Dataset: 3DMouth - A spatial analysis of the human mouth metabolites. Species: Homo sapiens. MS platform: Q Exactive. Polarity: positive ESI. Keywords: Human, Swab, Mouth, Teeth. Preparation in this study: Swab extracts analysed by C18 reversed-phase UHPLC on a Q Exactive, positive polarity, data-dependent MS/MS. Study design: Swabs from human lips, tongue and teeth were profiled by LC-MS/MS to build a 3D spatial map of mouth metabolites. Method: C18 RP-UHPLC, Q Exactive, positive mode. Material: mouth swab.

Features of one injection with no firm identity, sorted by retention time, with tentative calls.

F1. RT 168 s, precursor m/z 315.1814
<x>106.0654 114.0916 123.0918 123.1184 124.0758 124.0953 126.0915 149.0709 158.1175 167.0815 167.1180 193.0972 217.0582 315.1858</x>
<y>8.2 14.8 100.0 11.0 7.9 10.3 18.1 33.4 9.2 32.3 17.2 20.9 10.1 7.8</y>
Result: By mass alone: 123.1184 C9H15+. Tentative formulas, best first: C17H23N4O2+ 0.26.

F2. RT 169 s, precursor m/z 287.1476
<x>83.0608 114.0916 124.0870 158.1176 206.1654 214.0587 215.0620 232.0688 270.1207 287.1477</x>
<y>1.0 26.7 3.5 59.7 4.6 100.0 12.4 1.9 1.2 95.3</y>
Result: Best ion formula, uncertain: C13H20N4NaO2+. Another ion of the same compound would help confirm this. (p = 0.67).
Assigned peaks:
  m/z 287.1477 C13H20N4NaO2+ precursor
  m/z 214.0587 C9H9N3NaO2+ (loss of C4H11N)
  m/z 206.1654 C12H20N3+ (loss of CNNaO2)
  m/z 158.1176 C8H16NO2+
  m/z 114.0916 C6H12NO+

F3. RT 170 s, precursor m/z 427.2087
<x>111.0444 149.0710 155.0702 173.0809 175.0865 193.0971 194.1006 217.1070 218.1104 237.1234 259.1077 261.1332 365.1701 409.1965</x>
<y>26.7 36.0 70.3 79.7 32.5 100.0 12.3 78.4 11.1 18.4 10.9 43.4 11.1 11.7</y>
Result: Ion C20H31N2O8+, likely [M+H]+ of C20H30N2O8; structure open. (p = 0.88).
Assigned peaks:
  m/z 409.1965 C20H29N2O7+ (loss of H2O)
  m/z 365.1701 C18H25N2O6+ (loss of C2H6O2)
  m/z 261.1332 C12H21O6+
  m/z 237.1234 C12H17N2O3+
  m/z 217.1070 C10H17O5+
  m/z 193.0971 C10H13N2O2+
  m/z 175.0865 C10H11N2O+
  m/z 149.0710 C8H9N2O+
  m/z 111.0444 C6H7O2+
